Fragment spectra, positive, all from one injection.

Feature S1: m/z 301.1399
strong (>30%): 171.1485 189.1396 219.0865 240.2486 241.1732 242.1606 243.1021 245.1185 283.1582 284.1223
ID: Ion formula probably C16H22NaO4+. A better scan would help confirm this. It comes off at 28.0 min.

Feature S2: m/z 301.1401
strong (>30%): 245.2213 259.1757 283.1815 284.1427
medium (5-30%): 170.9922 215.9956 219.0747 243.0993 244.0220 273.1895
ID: Ion formula probably C16H22NaO4+. A better scan would help confirm this. It comes off at 25.9 min.

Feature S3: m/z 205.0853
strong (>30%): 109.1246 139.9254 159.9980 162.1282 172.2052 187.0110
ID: Ion formula probably C12H13O3+. A better scan would help confirm this. It comes off at 27.8 min.

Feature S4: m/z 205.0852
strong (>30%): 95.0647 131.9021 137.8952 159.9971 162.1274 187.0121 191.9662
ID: Ion formula probably C12H13O3+. A better scan would help confirm this. It comes off at 28.1 min.

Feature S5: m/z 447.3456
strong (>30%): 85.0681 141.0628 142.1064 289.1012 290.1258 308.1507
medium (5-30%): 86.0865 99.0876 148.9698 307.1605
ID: Ion formula probably C28H47O4+. A better scan would help confirm this. Much of the strong signal is not assigned to this ion. It comes off at 27.0 min.

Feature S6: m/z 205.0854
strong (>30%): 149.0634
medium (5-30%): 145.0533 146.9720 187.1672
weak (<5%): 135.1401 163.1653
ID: Ion formula C12H13O3+; adduct and structure open. A better scan would help confirm this. Much of the strong signal is not assigned to this ion. It comes off at 28.3 min.

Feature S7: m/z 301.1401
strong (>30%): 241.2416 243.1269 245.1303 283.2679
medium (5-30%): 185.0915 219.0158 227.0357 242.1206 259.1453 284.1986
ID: Ion formula C16H22NaO4+; adduct and structure open. This ion alone may not settle the call. It comes off at 27.2 min.

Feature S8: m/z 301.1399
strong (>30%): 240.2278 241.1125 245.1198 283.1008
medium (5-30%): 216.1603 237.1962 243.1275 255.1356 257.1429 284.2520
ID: Ion formula probably C16H22NaO4+. A better scan would help confirm this. Much of the strong signal is not assigned to this ion. It comes off at 27.7 min.

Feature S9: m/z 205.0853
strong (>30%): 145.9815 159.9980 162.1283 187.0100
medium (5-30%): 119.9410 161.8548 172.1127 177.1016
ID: Ion formula probably C12H13O3+. A better scan would help confirm this. It comes off at 26.6 min.

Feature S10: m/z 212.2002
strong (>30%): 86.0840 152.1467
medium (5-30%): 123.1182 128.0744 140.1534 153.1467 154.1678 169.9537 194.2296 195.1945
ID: Ion formula probably C13H26NO+. A better scan would help confirm this. Much of the strong signal is not assigned to this ion. It comes off at 26.5 min.

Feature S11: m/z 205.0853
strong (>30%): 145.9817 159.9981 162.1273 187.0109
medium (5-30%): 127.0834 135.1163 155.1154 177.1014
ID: Ion formula probably C12H13O3+. A better scan would help confirm this. It comes off at 26.9 min.

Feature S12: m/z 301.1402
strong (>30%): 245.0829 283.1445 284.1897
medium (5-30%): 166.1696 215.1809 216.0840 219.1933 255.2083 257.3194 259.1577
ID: Ion formula C16H22NaO4+; adduct and structure open. This ion alone may not settle the call. Much of the strong signal is not assigned to this ion. It comes off at 27.1 min.

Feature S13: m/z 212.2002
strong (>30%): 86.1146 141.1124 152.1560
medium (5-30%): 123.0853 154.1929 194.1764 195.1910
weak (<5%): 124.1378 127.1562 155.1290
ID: Ion formula probably C13H26NO+. A better scan would help confirm this. Much of the strong signal is not assigned to this ion. It comes off at 27.9 min.

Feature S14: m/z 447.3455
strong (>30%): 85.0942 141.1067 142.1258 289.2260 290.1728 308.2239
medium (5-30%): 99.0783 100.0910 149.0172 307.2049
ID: Ion formula probably C28H47O4+. A better scan would help confirm this. Much of the strong signal is not assigned to this ion. It comes off at 27.2 min.

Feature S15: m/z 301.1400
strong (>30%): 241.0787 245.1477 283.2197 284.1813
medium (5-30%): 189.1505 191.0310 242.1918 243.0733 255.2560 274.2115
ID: Ion formula C16H22NaO4+; adduct and structure open. This ion alone may not settle the call. Much of the strong signal is not assigned to this ion. It comes off at 27.4 min.

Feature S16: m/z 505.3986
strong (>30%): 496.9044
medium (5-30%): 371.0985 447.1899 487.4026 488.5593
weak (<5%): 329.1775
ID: Reads as siloxane background ion. A better scan would help confirm this. Estimated probability 0.91. It comes off at 26.1 min.

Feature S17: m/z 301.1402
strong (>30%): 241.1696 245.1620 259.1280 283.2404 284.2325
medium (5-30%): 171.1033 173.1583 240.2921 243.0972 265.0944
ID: Ion formula probably C16H22NaO4+. A better scan would help confirm this. It comes off at 27.9 min.

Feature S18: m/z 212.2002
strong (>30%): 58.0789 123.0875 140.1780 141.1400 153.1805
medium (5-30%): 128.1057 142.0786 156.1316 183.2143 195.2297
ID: Ion formula probably C13H26NO+. A better scan would help confirm this. Much of the strong signal is not assigned to this ion. It comes off at 27.4 min.

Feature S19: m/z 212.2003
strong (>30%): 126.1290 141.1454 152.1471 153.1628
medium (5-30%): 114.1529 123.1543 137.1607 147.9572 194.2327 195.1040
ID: Ion formula probably C13H26NO+. Much of the strong signal is not assigned to this ion. It comes off at 26.8 min.

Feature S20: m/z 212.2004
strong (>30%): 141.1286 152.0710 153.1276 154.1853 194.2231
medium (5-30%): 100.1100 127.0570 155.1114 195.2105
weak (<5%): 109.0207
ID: Ion formula probably C13H26NO+. Much of the strong signal is not assigned to this ion. It comes off at 28.6 min.

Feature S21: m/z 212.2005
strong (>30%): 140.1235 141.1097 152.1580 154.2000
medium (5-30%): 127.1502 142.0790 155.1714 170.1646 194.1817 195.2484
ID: Ion formula probably C13H26NO+. A better scan would help confirm this. Much of the strong signal is not assigned to this ion. It comes off at 27.3 min.

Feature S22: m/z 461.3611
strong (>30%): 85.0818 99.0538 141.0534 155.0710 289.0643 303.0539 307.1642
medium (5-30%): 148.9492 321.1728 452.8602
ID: Ion formula probably C29H49O4+. A better scan would help confirm this. Much of the strong signal is not assigned to this ion. It comes off at 26.2 min.

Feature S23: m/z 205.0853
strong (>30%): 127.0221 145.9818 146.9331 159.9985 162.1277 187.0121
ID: Ion formula C12H13O3+; adduct and structure open. A better scan would help confirm this. It comes off at 27.9 min.

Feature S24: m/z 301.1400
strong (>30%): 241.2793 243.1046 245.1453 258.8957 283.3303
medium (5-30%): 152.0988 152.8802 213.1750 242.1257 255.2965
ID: Ion formula probably C16H22NaO4+. A better scan would help confirm this. Much of the strong signal is not assigned to this ion. It comes off at 26.4 min.

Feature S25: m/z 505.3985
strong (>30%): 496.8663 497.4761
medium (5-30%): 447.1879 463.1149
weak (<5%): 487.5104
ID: Reads as siloxane background ion. A better scan would help confirm this. Estimated probability 0.93. It comes off at 26.0 min.

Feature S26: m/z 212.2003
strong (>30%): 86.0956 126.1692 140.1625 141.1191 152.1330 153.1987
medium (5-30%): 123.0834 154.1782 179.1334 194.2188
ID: Ion formula probably C13H26NO+. Much of the strong signal is not assigned to this ion. It comes off at 28.3 min.

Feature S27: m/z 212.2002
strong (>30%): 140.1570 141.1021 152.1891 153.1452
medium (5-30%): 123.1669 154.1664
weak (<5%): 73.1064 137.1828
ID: Ion formula probably C13H26NO+. Much of the strong signal is not assigned to this ion. It comes off at 26.9 min.

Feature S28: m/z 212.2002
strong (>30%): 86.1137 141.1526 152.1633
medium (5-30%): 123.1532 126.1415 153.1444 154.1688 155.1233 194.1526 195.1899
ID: Ion formula probably C13H26NO+. A better scan would help confirm this. Much of the strong signal is not assigned to this ion. It comes off at 27.6 min.

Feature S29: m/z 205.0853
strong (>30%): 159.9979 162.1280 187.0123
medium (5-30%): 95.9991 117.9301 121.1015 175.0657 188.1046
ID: No confident match or formula. It comes off at 26.5 min.

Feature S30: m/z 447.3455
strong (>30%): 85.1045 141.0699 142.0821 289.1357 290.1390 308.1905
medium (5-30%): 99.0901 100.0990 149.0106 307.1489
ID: Ion formula probably C28H47O4+. Much of the strong signal is not assigned to this ion. It comes off at 27.6 min.

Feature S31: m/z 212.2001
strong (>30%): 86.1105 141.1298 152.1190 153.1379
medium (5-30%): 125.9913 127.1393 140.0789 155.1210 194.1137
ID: Ion formula probably C13H26NO+. Much of the strong signal is not assigned to this ion. It comes off at 28.1 min.

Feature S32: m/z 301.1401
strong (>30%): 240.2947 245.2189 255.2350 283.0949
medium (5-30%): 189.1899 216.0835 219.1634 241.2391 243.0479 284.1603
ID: Ion formula probably C16H22NaO4+. A better scan would help confirm this. Much of the strong signal is not assigned to this ion. It comes off at 28.4 min.

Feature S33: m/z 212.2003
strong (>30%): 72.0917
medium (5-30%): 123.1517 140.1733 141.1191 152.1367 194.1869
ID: Ion formula probably C13H26NO+. Much of the strong signal is not assigned to this ion. It comes off at 26.6 min.

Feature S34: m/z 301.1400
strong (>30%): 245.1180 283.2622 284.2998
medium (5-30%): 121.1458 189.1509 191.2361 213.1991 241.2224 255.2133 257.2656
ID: Ion formula probably C16H22NaO4+. A better scan would help confirm this. It comes off at 26.3 min.

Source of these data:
MS platform: LTQ Velos ETD
Method: LC-MS/MS lipidomics, positive mode
Run type: blank
Project: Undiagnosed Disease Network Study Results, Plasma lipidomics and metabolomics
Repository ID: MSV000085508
